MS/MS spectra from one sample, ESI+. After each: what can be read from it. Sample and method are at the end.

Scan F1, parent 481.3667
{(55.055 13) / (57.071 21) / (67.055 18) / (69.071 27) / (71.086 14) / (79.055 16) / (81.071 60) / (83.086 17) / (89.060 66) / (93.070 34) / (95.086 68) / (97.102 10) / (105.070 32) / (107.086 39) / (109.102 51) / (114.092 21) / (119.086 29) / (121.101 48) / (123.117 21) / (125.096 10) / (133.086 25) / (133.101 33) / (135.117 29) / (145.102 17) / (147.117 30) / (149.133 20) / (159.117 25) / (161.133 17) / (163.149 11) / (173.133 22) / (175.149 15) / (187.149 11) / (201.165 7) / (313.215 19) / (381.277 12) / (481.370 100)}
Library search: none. No confident formula. Small ions: 173.133 C13H17+, 163.149 C12H19+, 125.096 C8H13O+, 119.086 C9H11+, 114.092 C6H12NO+, 109.102 C8H13+, 107.086 C8H11+, 105.070 C8H9+, 97.102 C7H13+, 95.086 C7H11+, 93.070 C7H9+, 89.060 C4H9O2+, 83.086 C6H11+, 81.071 C6H9+, 79.055 C6H7+, 71.086 C5H11+, 69.071 C5H9+, 67.055 C5H7+. Often a marker: 89.060 (polyethylene glycol unit); isomers are possible. Eluted at 481 s.

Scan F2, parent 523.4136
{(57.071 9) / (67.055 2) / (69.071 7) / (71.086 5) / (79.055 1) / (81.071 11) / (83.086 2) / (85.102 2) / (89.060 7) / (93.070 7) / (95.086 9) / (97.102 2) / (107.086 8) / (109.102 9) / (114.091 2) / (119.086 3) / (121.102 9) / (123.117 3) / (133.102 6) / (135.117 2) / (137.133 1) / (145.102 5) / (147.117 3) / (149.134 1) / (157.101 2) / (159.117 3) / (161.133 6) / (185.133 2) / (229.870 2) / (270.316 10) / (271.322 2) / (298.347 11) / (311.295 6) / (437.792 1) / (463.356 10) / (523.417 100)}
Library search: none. No confident formula. Small ions: 157.101 C12H13+, 137.133 C10H17+, 119.086 C9H11+, 114.091 C6H12NO+, 109.102 C8H13+, 107.086 C8H11+, 95.086 C7H11+, 93.070 C7H9+, 89.060 C4H9O2+, 83.086 C6H11+, 81.071 C6H9+, 79.055 C6H7+, 71.086 C5H11+, 69.071 C5H9+, 67.055 C5H7+. Often a marker: 89.060 (polyethylene glycol unit); isomers are possible. Eluted at 481 s.

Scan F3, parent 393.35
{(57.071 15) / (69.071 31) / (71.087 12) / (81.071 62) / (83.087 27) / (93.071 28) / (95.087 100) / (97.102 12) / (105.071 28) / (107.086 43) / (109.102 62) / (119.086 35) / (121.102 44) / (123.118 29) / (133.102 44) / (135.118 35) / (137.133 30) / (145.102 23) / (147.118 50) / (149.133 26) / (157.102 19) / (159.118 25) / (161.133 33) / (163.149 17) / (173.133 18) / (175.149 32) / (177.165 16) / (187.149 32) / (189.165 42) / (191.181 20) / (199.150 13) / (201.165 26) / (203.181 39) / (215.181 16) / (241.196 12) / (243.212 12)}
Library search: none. No confident formula. Small ions: 173.133 C13H17+, 163.149 C12H19+. Eluted at 482 s.

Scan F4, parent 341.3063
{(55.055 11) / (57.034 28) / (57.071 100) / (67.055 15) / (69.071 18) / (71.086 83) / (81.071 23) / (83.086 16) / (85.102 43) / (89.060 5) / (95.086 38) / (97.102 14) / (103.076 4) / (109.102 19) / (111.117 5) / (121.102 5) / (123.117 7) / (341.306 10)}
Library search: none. No confident formula. Small ions: 111.117 C8H15+, 109.102 C8H13+, 97.102 C7H13+, 95.086 C7H11+, 89.060 C4H9O2+, 83.086 C6H11+. Eluted at 483 s.

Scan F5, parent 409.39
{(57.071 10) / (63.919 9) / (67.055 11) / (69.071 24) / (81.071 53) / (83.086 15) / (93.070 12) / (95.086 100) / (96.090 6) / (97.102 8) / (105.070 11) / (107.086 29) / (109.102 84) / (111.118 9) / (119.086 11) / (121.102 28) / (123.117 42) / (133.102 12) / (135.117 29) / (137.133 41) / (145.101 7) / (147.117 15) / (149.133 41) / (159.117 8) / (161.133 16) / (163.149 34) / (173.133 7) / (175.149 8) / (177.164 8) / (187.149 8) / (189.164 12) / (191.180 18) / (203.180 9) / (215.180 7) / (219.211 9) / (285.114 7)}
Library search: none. No confident formula. Small ions: 173.133 C13H17+, 163.149 C12H19+, 137.133 C10H17+, 119.086 C9H11+, 111.118 C8H15+, 109.102 C8H13+, 107.086 C8H11+, 105.070 C8H9+, 97.102 C7H13+, 95.086 C7H11+, 93.070 C7H9+, 83.086 C6H11+, 81.071 C6H9+. Eluted at 483 s.

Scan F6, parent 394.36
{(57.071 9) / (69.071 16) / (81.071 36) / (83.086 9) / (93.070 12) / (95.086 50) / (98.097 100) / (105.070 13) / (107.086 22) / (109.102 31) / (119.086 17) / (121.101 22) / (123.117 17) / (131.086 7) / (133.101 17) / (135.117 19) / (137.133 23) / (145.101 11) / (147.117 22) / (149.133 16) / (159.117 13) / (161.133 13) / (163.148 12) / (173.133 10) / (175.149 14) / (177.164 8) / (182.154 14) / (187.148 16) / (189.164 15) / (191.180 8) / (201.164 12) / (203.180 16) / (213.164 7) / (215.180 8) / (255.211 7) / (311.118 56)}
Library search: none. No confident formula. Small ions: 173.133 C13H17+, 163.148 C12H19+, 137.133 C10H17+, 131.086 C10H11+, 119.086 C9H11+, 109.102 C8H13+, 107.086 C8H11+, 105.070 C8H9+, 98.097 C6H12N+, 95.086 C7H11+, 93.070 C7H9+, 83.086 C6H11+, 81.071 C6H9+, 69.071 C5H9+. Eluted at 484 s.

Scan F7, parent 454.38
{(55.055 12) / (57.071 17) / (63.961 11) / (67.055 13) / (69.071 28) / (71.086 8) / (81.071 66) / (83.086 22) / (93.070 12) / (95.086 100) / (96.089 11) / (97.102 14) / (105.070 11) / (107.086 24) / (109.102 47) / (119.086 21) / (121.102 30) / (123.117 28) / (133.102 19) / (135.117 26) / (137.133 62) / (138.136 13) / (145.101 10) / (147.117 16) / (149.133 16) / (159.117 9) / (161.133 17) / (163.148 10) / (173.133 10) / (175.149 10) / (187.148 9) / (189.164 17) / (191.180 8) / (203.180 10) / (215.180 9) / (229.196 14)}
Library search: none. No confident formula. Small ions: 173.133 C13H17+, 163.148 C12H19+, 137.133 C10H17+, 119.086 C9H11+, 109.102 C8H13+, 107.086 C8H11+, 105.070 C8H9+, 97.102 C7H13+, 95.086 C7H11+, 93.070 C7H9+, 83.086 C6H11+, 81.071 C6H9+, 71.086 C5H11+, 69.071 C5H9+, 67.055 C5H7+. Eluted at 484 s.

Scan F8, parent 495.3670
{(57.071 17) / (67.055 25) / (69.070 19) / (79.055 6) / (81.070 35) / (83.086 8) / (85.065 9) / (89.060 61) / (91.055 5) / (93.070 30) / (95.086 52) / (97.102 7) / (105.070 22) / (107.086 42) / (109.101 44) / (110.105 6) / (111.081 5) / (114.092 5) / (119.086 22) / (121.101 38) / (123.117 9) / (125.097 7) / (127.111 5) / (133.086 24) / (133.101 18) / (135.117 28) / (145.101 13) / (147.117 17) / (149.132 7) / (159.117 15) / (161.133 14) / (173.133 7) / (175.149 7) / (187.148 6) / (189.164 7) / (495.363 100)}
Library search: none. No confident formula. Small ions: 173.133 C13H17+, 125.097 C8H13O+, 119.086 C9H11+, 114.092 C6H12NO+, 111.081 C7H11O+, 109.101 C8H13+, 107.086 C8H11+, 105.070 C8H9+, 97.102 C7H13+, 95.086 C7H11+, 93.070 C7H9+, 91.055 C7H7+, 89.060 C4H9O2+, 85.065 C5H9O+, 83.086 C6H11+, 81.070 C6H9+, 79.055 C6H7+, 69.070 C5H9+, 67.055 C5H7+, 57.071 C4H9+. Often a marker: 89.060 (polyethylene glycol unit); isomers are possible. Eluted at 485 s.

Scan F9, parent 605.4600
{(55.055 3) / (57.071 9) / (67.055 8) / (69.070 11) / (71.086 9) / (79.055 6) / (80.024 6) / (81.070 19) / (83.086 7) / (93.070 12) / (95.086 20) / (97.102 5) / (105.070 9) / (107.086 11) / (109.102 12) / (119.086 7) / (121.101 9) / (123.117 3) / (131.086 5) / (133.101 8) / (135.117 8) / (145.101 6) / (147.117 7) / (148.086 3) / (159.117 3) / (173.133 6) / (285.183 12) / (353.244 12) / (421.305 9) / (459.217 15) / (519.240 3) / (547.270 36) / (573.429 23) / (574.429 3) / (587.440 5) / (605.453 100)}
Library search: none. No confident formula. Small ions: 173.133 C13H17+, 131.086 C10H11+, 119.086 C9H11+, 109.102 C8H13+, 107.086 C8H11+, 105.070 C8H9+, 97.102 C7H13+, 95.086 C7H11+, 93.070 C7H9+, 83.086 C6H11+, 81.070 C6H9+, 80.024 C3H2N3+, 79.055 C6H7+, 71.086 C5H11+, 69.070 C5H9+, 67.055 C5H7+, 57.071 C4H9+, 55.055 C4H7+. Eluted at 485 s.

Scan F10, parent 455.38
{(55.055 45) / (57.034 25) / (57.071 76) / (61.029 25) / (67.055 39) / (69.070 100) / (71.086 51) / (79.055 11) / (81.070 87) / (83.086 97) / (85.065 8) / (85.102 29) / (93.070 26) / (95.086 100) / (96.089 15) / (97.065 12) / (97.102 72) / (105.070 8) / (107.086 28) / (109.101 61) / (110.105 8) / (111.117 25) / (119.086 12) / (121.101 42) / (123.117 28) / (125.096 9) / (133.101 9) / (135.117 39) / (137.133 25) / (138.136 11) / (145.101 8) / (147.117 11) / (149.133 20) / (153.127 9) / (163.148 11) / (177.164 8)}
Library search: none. No confident formula. Small ions: 163.148 C12H19+, 153.127 C10H17O+, 137.133 C10H17+, 125.096 C8H13O+, 119.086 C9H11+, 111.117 C8H15+, 109.101 C8H13+, 107.086 C8H11+, 105.070 C8H9+, 97.102 C7H13+, 97.065 C6H9O+, 95.086 C7H11+, 93.070 C7H9+, 85.102 C6H13+, 85.065 C5H9O+, 83.086 C6H11+, 81.070 C6H9+, 79.055 C6H7+, 71.086 C5H11+, 69.070 C5H9+, 67.055 C5H7+, 61.029 C2H5O2+, 57.071 C4H9+, 57.034 C3H5O+, 55.055 C4H7+. Eluted at 485 s.

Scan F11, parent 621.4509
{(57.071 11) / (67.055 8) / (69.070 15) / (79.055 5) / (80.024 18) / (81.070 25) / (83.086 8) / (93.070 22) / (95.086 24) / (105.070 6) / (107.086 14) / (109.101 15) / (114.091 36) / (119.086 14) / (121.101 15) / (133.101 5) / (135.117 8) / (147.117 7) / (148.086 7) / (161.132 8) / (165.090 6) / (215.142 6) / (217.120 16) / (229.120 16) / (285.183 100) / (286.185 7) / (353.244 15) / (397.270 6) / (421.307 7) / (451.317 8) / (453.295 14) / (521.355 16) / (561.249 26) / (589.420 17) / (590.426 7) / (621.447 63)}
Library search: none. No confident formula. Small ions: 119.086 C9H11+, 114.091 C6H12NO+, 109.101 C8H13+, 107.086 C8H11+, 105.070 C8H9+, 95.086 C7H11+, 93.070 C7H9+, 83.086 C6H11+, 81.070 C6H9+, 79.055 C6H7+, 69.070 C5H9+, 67.055 C5H7+, 57.071 C4H9+. Eluted at 486 s.

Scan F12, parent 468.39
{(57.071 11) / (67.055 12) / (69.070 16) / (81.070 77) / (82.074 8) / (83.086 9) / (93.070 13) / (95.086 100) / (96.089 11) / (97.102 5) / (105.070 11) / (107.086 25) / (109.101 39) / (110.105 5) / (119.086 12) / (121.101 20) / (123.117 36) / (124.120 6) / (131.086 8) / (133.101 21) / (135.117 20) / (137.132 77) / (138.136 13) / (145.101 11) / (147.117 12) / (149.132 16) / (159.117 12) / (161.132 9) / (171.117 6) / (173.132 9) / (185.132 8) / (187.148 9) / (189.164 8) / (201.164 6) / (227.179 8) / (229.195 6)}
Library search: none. No confident formula. Small ions: 173.132 C13H17+, 171.117 C13H15+, 137.132 C10H17+, 131.086 C10H11+, 119.086 C9H11+, 109.101 C8H13+, 107.086 C8H11+, 105.070 C8H9+, 97.102 C7H13+, 95.086 C7H11+, 93.070 C7H9+, 83.086 C6H11+, 81.070 C6H9+, 69.070 C5H9+, 67.055 C5H7+, 57.071 C4H9+. Eluted at 487 s.

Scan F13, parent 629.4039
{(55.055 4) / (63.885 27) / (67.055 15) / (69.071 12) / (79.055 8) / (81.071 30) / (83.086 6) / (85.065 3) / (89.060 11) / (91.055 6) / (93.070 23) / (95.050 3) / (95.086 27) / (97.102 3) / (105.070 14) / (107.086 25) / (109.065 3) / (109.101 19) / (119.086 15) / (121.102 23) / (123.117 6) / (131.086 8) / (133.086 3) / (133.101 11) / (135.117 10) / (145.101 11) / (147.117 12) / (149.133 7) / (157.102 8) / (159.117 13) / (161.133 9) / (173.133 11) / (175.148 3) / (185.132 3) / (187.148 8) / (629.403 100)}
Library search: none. No confident formula. Small ions: 173.133 C13H17+, 157.102 C12H13+, 131.086 C10H11+, 119.086 C9H11+, 109.101 C8H13+, 109.065 C7H9O+, 107.086 C8H11+, 105.070 C8H9+, 97.102 C7H13+, 95.086 C7H11+, 95.050 C6H7O+, 93.070 C7H9+, 91.055 C7H7+, 89.060 C4H9O2+, 85.065 C5H9O+, 83.086 C6H11+, 81.071 C6H9+, 79.055 C6H7+, 67.055 C5H7+. Often a marker: 91.055 (benzyl or tropylium), 89.060 (polyethylene glycol unit); isomers are possible. Eluted at 487 s.

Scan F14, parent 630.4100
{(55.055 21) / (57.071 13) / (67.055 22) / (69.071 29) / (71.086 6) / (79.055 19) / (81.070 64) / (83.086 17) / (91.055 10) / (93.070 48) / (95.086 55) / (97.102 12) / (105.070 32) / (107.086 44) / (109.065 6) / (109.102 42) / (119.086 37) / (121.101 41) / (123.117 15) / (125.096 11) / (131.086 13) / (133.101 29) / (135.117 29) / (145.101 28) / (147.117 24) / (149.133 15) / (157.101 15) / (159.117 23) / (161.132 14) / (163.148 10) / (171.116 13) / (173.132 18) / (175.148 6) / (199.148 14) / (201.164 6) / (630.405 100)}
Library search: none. No confident formula. Small ions: 173.132 C13H17+, 171.116 C13H15+, 163.148 C12H19+, 157.101 C12H13+, 131.086 C10H11+, 125.096 C8H13O+, 119.086 C9H11+, 109.102 C8H13+, 109.065 C7H9O+, 107.086 C8H11+, 105.070 C8H9+, 97.102 C7H13+, 95.086 C7H11+, 93.070 C7H9+, 91.055 C7H7+, 83.086 C6H11+, 81.070 C6H9+, 79.055 C6H7+, 71.086 C5H11+, 69.071 C5H9+, 67.055 C5H7+, 57.071 C4H9+. Often a marker: 91.055 (benzyl or tropylium); isomers are possible. Eluted at 488 s.

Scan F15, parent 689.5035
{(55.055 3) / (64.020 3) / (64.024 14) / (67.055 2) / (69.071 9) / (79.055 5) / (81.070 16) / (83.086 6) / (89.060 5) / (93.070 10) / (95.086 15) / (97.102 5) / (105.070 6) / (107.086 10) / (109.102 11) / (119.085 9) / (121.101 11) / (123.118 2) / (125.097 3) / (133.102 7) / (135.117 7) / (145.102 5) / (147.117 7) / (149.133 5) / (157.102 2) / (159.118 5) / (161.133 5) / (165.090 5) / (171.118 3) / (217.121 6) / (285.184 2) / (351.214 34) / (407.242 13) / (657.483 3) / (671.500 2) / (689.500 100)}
Tentative composition C37H70NO10+. The selected precursor is its M+1 isotope peak. Eluted at 488 s.

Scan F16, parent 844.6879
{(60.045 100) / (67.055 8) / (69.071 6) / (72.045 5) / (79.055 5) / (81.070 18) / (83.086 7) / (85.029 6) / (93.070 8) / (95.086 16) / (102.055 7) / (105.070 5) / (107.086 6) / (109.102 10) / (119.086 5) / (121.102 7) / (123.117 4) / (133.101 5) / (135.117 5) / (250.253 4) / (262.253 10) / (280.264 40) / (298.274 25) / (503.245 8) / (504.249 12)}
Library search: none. No confident formula. Small ions: 119.086 C9H11+, 109.102 C8H13+, 107.086 C8H11+, 105.070 C8H9+, 102.055 C4H8NO2+, 95.086 C7H11+, 93.070 C7H9+, 85.029 C4H5O2+, 83.086 C6H11+, 81.070 C6H9+, 72.045 C3H6NO+, 69.071 C5H9+, 67.055 C5H7+. Eluted at 489 s.

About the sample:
Organism: Euphorbiaceae
Acquired on: Q-Exactive Plus
Preparation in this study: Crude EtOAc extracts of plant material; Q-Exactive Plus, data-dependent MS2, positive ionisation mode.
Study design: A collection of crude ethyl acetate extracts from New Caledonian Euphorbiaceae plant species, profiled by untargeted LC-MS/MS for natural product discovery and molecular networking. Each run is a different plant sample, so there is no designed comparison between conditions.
Method: Q-Exactive Plus, ddMS2, positive mode
Extract: ethyl acetate
Setting: New Caledonia
Material: plant crude extract
Study: New Caledonian Euphorbiaceae part1
MassIVE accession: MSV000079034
